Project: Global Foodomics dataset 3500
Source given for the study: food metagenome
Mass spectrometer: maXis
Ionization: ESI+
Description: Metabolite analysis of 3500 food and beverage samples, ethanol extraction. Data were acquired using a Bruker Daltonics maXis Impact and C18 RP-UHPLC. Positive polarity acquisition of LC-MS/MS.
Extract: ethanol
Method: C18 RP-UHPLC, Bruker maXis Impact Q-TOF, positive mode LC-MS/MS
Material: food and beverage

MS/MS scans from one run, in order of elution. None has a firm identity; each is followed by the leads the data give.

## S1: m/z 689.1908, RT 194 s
mz=689.1902, height=100, ion=C27H38NaO19+ (precursor)
mz=647.2070, height=6
mz=646.2032, height=25
mz=645.2003, height=81, ion=C26H38NaO17+ (loss of CO2)
mz=604.1956, height=3
mz=603.1915, height=15
mz=565.1390, height=6
mz=558.1537, height=3
mz=557.1469, height=11, ion=C22H30NaO15+
mz=521.1467, height=11
mz=513.1580, height=3
mz=495.1008, height=3
mz=441.1390, height=5, ion=C20H25O11+
Annotation: C27H38NaO19+; most likely C27H38O19 as [M+Na]+. No structure assigned. Estimated probability 0.79.

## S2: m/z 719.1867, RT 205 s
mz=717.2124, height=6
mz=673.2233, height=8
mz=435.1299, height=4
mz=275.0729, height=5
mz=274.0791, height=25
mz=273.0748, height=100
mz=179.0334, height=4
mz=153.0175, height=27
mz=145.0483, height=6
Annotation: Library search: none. Formula candidates: C42H32NaO10+, score 0.39.

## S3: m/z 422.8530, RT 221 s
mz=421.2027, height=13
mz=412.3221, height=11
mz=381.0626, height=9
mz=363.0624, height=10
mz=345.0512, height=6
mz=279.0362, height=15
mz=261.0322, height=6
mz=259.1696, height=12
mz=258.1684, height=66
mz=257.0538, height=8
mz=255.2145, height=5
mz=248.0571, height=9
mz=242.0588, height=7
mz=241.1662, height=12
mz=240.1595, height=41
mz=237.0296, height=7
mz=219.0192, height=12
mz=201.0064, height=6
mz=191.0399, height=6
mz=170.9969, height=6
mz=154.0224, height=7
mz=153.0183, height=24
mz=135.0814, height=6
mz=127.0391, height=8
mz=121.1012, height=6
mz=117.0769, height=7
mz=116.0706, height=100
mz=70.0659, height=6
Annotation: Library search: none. Formula: undetermined. By mass alone: 127.0391 C6H7O3+, 121.1012 C9H13+, 116.0706 C5H10NO2+, 70.0659 C4H8N+.

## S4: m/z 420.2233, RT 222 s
mz=410.3163, height=5
mz=381.0693, height=9
mz=363.0578, height=7
mz=264.0889, height=5
mz=259.1738, height=9
mz=258.1694, height=61, ion=C13H24NO4+
mz=255.2154, height=6
mz=241.1649, height=11
mz=240.1593, height=32, ion=C13H22NO3+
mz=237.0243, height=7, ion=C7H9O9+
mz=219.0114, height=6
mz=212.1640, height=5, ion=C12H22NO2+
mz=191.0401, height=5
mz=183.0301, height=6
mz=165.0167, height=18
mz=147.1192, height=6
mz=120.0451, height=9, ion=C7H6NO+
mz=117.0741, height=7
mz=116.0707, height=100, ion=C5H10NO2+
mz=97.1007, height=7, ion=C7H13+
mz=70.0673, height=7
Annotation: C19H34NO9+; most likely C19H33NO9 as [M+H]+. No structure assigned. Estimated probability 0.87.

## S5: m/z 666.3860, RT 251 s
mz=666.3883, height=42, ion=C35H56NO11+ (precursor)
mz=649.3760, height=5
mz=648.3745, height=12, ion=C35H54NO10+ (loss of H2O)
mz=622.0272, height=5
mz=608.3665, height=5
mz=607.3671, height=42
mz=606.3658, height=100, ion=C33H52NO9+ (loss of C2H4O2)
mz=589.3543, height=4
mz=588.3528, height=8, ion=C33H50NO8+ (loss of C2H6O3)
mz=577.3370, height=6, ion=C32H49O9+ (loss of C3H7NO2)
mz=507.3323, height=4
mz=444.3155, height=3
mz=436.2784, height=6
mz=435.2744, height=25, ion=C25H39O6+
mz=274.2254, height=3
mz=273.2211, height=13, ion=C19H29O+
mz=256.2155, height=6
mz=255.2106, height=34, ion=C19H27+
mz=210.1128, height=13, ion=C11H16NO3+
mz=198.1123, height=3
mz=196.0968, height=10, ion=C10H14NO3+
mz=193.0849, height=5, ion=C11H13O3+
mz=192.1012, height=6, ion=C11H14NO2+
mz=179.0688, height=7, ion=C10H11O3+
mz=161.1330, height=6, ion=C12H17+
mz=114.0544, height=3
mz=100.0393, height=4, ion=C4H6NO2+
Annotation: Tentative composition C35H56NO11+. Estimated probability 0.59.
Candidates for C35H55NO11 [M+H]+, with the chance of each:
- CC(=O)OC1CC(C(=O)O)CNC12OC1CC3C4CCC5CC(OC6OC(CO)C(O)C(O)C6O)CCC5(C)C4CCC3(C)C1C2C (in silico): 0.11
- not listed: 0.89

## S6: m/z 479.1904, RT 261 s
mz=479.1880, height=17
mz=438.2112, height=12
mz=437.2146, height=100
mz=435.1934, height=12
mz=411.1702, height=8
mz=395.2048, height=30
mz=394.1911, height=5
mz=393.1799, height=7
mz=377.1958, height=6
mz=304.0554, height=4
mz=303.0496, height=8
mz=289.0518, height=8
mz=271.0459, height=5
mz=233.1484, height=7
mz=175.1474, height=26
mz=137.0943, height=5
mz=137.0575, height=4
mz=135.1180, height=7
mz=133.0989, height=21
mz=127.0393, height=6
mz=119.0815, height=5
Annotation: Tentative composition C22H32NaO10+. This scan alone may not settle the call. Much of the strong signal is not assigned to this ion.

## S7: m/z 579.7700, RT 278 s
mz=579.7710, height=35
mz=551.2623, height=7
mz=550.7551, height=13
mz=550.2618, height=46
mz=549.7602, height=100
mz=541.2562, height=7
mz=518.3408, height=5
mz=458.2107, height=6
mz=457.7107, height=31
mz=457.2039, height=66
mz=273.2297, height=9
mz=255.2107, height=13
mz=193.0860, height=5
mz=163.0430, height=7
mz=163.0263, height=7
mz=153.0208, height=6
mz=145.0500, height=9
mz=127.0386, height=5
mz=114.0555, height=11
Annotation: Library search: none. Formula: undetermined. Precursor loses CH2O to 549.7602. By mass alone: 114.0555 C5H8NO2+.

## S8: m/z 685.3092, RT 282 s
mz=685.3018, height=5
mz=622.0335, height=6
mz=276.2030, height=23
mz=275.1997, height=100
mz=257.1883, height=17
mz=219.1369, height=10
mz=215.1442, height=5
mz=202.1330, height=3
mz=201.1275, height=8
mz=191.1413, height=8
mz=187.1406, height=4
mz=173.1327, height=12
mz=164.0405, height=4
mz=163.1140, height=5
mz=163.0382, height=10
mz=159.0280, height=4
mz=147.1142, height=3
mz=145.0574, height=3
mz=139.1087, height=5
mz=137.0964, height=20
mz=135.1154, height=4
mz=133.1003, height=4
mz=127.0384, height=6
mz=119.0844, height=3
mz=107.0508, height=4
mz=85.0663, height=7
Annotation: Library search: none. Formula: undetermined. By mass alone: 173.1327 C13H17+, 137.0964 C9H13O+.

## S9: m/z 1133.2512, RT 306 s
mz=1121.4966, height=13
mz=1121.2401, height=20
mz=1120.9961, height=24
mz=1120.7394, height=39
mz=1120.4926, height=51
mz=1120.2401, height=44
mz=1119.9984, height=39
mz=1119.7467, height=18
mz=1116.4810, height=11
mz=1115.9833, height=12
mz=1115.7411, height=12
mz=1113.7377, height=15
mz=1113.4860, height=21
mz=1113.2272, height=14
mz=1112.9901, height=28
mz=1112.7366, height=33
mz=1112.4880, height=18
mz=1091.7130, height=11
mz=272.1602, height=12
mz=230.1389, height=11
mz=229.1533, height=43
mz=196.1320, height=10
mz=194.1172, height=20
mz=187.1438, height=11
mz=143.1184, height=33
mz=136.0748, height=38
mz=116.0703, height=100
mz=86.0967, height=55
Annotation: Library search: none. Formula: undetermined. By mass alone: 143.1184 C7H15N2O+, 116.0703 C5H10NO2+, 86.0967 C5H12N+.

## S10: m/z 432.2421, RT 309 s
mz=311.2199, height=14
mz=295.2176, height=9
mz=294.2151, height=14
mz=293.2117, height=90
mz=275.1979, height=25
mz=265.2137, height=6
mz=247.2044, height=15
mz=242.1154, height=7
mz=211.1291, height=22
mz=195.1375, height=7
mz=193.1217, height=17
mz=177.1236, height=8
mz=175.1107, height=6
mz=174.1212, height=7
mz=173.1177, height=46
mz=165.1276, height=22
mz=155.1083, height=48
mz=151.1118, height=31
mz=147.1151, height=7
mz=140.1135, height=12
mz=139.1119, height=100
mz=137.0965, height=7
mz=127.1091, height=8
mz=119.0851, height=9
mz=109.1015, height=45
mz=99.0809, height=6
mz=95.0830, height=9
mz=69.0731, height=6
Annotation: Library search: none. Formula: undetermined. By mass alone: 173.1177 C9H17O3+, 165.1276 C11H17O+, 151.1118 C10H15O+, 139.1119 C9H15O+, 137.0965 C9H13O+, 119.0851 C9H11+, 109.1015 C8H13+, 99.0809 C6H11O+.

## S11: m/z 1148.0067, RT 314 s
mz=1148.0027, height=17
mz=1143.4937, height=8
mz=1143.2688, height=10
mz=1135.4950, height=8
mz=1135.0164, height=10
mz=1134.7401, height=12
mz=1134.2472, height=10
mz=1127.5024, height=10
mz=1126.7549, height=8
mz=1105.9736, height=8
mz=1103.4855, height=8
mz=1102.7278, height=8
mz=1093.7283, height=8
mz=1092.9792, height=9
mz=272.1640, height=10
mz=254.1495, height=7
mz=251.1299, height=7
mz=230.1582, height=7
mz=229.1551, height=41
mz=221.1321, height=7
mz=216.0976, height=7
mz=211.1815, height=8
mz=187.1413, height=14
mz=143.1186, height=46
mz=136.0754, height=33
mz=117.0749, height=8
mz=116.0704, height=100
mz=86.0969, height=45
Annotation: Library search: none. Formula: undetermined. By mass alone: 143.1186 C7H15N2O+, 116.0704 C5H10NO2+, 86.0969 C5H12N+.

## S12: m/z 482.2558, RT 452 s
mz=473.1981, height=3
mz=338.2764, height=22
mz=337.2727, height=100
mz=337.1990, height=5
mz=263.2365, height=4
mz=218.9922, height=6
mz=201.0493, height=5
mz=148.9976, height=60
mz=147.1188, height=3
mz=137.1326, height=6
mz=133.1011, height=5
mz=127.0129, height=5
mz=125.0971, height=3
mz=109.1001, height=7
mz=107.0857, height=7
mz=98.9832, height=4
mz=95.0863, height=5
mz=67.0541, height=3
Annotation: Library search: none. Formula: undetermined. By mass alone: 137.1326 C10H17+, 109.1001 C8H13+, 107.0857 C8H11+.
